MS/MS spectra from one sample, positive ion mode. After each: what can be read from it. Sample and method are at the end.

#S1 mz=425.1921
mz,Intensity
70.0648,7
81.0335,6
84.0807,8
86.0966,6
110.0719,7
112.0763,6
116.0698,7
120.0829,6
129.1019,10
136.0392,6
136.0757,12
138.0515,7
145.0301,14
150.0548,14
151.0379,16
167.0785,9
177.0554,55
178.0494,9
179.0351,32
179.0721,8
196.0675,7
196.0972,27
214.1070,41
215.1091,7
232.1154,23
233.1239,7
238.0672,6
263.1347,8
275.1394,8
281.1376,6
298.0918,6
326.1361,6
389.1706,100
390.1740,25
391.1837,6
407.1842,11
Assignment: C20H29N2O8+; most likely C20H28N2O8 as [M+H]+. No structure assigned. This scan alone may not settle the call. It comes off at 136 s.
Fragment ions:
  m/z 70.0648 C4H8N+
  m/z 81.0335 C5H5O+
  m/z 84.0807 C5H10N+
  m/z 86.0966 C5H12N+
  m/z 112.0763 C6H10NO+
  m/z 116.0698 C5H10NO2+
  m/z 129.1019 C6H13N2O+
  m/z 136.0392 C7H6NO2+
  m/z 136.0757 C8H10NO+
  m/z 150.0548 C8H8NO2+
  m/z 151.0379 C8H7O3+
  m/z 177.0554 C10H9O3+
  m/z 178.0494 C9H8NO3+
  m/z 196.0972 C10H14NO3+
  m/z 214.1070 C10H16NO4+
  m/z 232.1154 C10H18NO5+ loss of C10H11NO3
  m/z 275.1394 C15H19N2O3+ loss of C5H10O5
  m/z 281.1376 C15H21O5+ loss of C5H8N2O3
  m/z 298.0918 C13H16NO7+ loss of C7H13NO
  m/z 326.1361 C19H20NO4+ loss of CH9NO4
  m/z 389.1706 C20H25N2O6+ loss of 2 H2O
  m/z 407.1842 C20H27N2O7+ loss of H2O
Structure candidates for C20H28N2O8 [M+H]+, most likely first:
  O=C(O)C(Cc1ccccc1)NC(=O)C1CCCN1CC(=O)C(O)C(O)C(O)CO (in silico) (0.14)
  O=C(O)C(Cc1ccccc1)NC(=O)C1CCCN1CC1(O)OC(CO)C(O)C1O (in silico) (0.05)
  something else (0.81)

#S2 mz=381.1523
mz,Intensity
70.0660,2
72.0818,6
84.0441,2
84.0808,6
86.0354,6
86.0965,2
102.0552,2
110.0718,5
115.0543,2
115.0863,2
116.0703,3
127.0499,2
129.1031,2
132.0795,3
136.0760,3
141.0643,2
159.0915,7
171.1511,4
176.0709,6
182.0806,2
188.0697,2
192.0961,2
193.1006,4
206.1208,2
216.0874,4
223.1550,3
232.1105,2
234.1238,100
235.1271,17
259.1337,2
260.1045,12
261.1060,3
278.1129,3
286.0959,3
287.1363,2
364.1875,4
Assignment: By mass alone: 84.0808 C5H10N+, 72.0818 C4H10N+. Formula: undetermined. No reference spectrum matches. It comes off at 162 s.

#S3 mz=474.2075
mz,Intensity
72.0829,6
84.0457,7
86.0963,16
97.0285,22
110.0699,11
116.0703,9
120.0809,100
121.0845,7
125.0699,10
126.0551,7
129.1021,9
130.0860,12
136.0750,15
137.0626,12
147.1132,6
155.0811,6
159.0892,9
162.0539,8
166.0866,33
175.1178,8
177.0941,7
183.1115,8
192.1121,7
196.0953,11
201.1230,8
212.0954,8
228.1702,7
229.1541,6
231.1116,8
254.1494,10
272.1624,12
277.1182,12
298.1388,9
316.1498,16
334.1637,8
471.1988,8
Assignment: By mass alone: 116.0703 C5H10NO2+, 86.0963 C5H12N+, 84.0457 C4H6NO+. Commonly read as 86.0963 (leucine or isoleucine immonium), though other structures fit. Formula: undetermined. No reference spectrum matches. It comes off at 165 s.

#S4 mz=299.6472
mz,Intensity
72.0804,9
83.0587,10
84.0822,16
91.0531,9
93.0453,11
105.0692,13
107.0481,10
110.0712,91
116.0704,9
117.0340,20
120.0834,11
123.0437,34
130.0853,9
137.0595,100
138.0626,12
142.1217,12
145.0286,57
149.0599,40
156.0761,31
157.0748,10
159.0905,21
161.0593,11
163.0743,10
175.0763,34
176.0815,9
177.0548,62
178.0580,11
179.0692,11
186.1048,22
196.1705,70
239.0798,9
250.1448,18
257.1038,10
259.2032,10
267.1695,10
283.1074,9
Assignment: By mass alone: 84.0822 C5H10N+, 72.0804 C4H10N+. Commonly read as 84.0822 (lysine or pipecolate immonium), though other structures fit. Formula: undetermined. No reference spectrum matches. It comes off at 181 s.

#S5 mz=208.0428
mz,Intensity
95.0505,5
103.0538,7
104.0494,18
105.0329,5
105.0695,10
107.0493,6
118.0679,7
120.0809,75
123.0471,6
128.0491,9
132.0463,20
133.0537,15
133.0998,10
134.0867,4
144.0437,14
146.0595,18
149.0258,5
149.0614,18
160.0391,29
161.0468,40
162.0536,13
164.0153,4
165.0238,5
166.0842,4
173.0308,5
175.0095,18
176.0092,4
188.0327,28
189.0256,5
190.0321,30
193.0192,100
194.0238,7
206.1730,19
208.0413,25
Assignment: C10H10NO2S+; most likely C10H9NO2S as [M+H]+. No structure assigned. It comes off at 192 s.
Fragment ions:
  m/z 95.0505 C6H7O+ loss of C4H3NOS
  m/z 103.0538 C8H7+ loss of C2H3NO2S
  m/z 104.0494 C7H6N+ loss of C3H4O2S
  m/z 105.0329 C7H5O+ loss of C3H5NOS
  m/z 105.0695 C8H9+ loss of C2HNO2S
  m/z 107.0493 C7H7O+ loss of C3H3NOS
  m/z 120.0809 C8H10N+ loss of C2O2S
  m/z 128.0491 C9H6N+ loss of CH4O2S
  m/z 144.0437 C9H6NO+ loss of CH4OS
  m/z 146.0595 C9H8NO+ loss of CH2OS
  m/z 160.0391 C9H6NO2+ loss of CH4S
  m/z 162.0536 C9H8NO2+ loss of CH2S
  m/z 164.0153 C8H6NOS+ loss of C2H4O
  m/z 190.0321 C10H8NOS+ loss of H2O
  m/z 208.0413 C10H10NO2S+ precursor

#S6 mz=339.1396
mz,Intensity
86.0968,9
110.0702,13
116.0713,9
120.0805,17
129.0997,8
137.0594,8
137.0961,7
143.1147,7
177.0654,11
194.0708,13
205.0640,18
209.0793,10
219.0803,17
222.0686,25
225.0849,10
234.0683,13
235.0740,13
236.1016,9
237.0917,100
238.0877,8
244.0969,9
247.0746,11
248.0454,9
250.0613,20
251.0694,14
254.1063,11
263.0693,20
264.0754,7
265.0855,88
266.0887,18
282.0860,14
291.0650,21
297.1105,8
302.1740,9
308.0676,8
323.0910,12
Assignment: By mass alone: 116.0713 C5H10NO2+, 86.0968 C5H12N+. Formula: undetermined. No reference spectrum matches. It comes off at 213 s.

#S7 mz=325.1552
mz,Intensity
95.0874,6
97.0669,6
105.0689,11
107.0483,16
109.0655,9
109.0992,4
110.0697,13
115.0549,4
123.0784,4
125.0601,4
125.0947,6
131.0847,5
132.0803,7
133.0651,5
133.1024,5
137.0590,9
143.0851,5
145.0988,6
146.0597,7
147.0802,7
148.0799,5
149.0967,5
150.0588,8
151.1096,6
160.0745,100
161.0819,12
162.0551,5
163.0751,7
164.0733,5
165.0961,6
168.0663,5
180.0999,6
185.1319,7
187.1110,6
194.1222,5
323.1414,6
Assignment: Tentative composition C19H21N2O3+. It comes off at 224 s.
Fragment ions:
  m/z 105.0689 C8H9+
  m/z 107.0483 C7H7O+
  m/z 109.0655 C7H9O+
  m/z 109.0992 C8H13+
  m/z 115.0549 C9H7+
  m/z 125.0601 C7H9O2+
  m/z 125.0947 C8H13O+
  m/z 131.0847 C10H11+ loss of C9H10N2O3
  m/z 132.0803 C9H10N+ loss of C10H11NO3
  m/z 133.0651 C9H9O+ loss of C10H12N2O2
  m/z 133.1024 C10H13+ loss of C9H8N2O3
  m/z 137.0590 C8H9O2+ loss of C11H12N2O
  m/z 143.0851 C11H11+ loss of C8H10N2O3
  m/z 145.0988 C11H13+ loss of C8H8N2O3
  m/z 146.0597 C9H8NO+ loss of C10H13NO2
  m/z 147.0802 C10H11O+ loss of C9H10N2O2
  m/z 149.0967 C10H13O+ loss of C9H8N2O2
  m/z 151.1096 C10H15O+ loss of C9H6N2O2
  m/z 160.0745 C10H10NO+ loss of C9H11NO2
  m/z 162.0551 C9H8NO2+ loss of C10H13NO
  m/z 163.0751 C10H11O2+ loss of C9H10N2O
  m/z 168.0663 C8H10NO3+ loss of C11H11N
  m/z 180.0999 C10H14NO2+ loss of C9H7NO
  m/z 185.1319 C14H17+ loss of C5H4N2O3
  m/z 187.1110 C13H15O+ loss of C6H6N2O2

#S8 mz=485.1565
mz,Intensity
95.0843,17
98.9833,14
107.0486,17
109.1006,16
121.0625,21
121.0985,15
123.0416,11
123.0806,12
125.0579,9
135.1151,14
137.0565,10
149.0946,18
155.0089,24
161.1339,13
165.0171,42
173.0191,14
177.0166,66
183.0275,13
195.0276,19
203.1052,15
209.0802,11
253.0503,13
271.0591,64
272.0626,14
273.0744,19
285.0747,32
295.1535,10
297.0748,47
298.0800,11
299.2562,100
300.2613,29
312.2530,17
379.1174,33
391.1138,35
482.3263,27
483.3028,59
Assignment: C29H25O7+; most likely C29H24O7 as [M+H]+. No structure assigned. It comes off at 368 s.
Fragment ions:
  m/z 95.0843 C7H11+
  m/z 107.0486 C7H7O+
  m/z 109.1006 C8H13+
  m/z 121.0625 C8H9O+
  m/z 123.0416 C7H7O2+
  m/z 125.0579 C7H9O2+
  m/z 135.1151 C10H15+
  m/z 149.0946 C10H13O+
  m/z 165.0171 C8H5O4+
  m/z 177.0166 C9H5O4+
  m/z 183.0275 C8H7O5+
  m/z 195.0276 C9H7O5+
  m/z 203.1052 C13H15O2+
  m/z 209.0802 C11H13O4+
  m/z 253.0503 C15H9O4+
  m/z 271.0591 C15H11O5+
  m/z 273.0744 C15H13O5+
  m/z 285.0747 C16H13O5+
  m/z 297.0748 C17H13O5+ loss of C12H12O2
  m/z 379.1174 C22H19O6+ loss of C7H6O
  m/z 391.1138 C23H19O6+ loss of C6H6O

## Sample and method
Organism or sample type: Mus musculus
Instrument: maXis
Preparation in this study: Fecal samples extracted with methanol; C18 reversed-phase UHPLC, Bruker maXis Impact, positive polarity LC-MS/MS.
Run details: method: C18 RP-UHPLC, positive mode, maXis Impact; extract: methanol; material: feces
Project: SEED Mouse Fecal
